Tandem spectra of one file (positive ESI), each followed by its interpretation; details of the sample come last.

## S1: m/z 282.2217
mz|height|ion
83.086|1.00|C6H11+
97.101|0.94|C7H13+
247.242|0.86|
265.253|0.72|
95.086|0.60|C7H11+
81.070|0.53|C6H9+
135.117|0.52|C10H15+
109.101|0.44|C8H13+
111.117|0.43|C8H15+
149.132|0.42|C11H17+
121.101|0.41|C9H13+
114.091|0.34|
111.080|0.29|
100.076|0.27|
107.085|0.27|C8H11+
97.065|0.27|
282.225|0.26|
128.107|0.25|
ID: Tentative composition C20H28N+. This spectrum alone may not be enough to confirm it. Confidence 0.63. tR 674 s.

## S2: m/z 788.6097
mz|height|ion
173.154|1.00|C10H21O2+
115.112|0.53|C7H15O+
117.091|0.34|C6H13O2+
175.133|0.12|C9H19O3+
101.096|0.10|C6H13O+
231.196|0.09|C13H27O3+
97.101|0.06|C7H13+
81.070|0.04|C6H9+
ID: Ion C40H86NO13+, likely [M+NH4]+ of C40H82O13; structure open. Class: Organooxygen compounds. Confidence 0.88. tR 675 s.
Candidates for C40H82O13 [M+NH4]+, with the chance of each: CCCCOCC(C)OCC(C)OCC(C)OCC(C)OCC(C)OCC(C)OCC(C)OCC(C)OCC(C)OCC(C)OCC(C)OCC(C)O (49%) | CCCCOC(C)COC(C)COC(C)COC(C)COC(C)COC(C)COC(C)COC(C)COC(C)COC(C)COC(C)COC(C)CO (15%) | not listed (36%)

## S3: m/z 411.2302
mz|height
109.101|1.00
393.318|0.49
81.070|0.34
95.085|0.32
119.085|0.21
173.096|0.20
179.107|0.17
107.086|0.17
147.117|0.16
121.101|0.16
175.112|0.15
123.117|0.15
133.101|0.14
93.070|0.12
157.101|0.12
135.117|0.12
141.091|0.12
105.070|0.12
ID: Low-mass fragments fit 157.101 C12H13+, 147.117 C11H15+, 141.091 C8H13O2+, 135.117 C10H15+, 133.101 C10H13+, 123.117 C9H15+, 121.101 C9H13+, 119.085 C9H11+, 109.101 C8H13+, 107.086 C8H11+, 105.070 C8H9+, 95.085 C7H11+, 93.070 C7H9+, 81.070 C6H9+. Formula: undetermined. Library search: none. tR 681 s.

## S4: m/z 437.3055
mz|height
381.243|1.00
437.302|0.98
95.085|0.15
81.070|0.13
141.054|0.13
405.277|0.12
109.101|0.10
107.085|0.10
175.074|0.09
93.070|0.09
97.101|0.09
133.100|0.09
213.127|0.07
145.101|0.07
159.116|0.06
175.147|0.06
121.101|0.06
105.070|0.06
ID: Losses from the precursor: C4H8 to 381.243. Low-mass fragments fit 145.101 C11H13+, 121.101 C9H13+, 109.101 C8H13+, 107.085 C8H11+, 105.070 C8H9+, 97.101 C7H13+, 95.085 C7H11+, 93.070 C7H9+, 81.070 C6H9+. Formula: undetermined. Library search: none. tR 695 s.

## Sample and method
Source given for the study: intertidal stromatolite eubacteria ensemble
Mass spectrometer: Q Exactive
Run details: setting: marine water; method: C18 reverse phase, positive ESI, Q Exactive; material: pool water (dissolved organic matter); site: S9
Study: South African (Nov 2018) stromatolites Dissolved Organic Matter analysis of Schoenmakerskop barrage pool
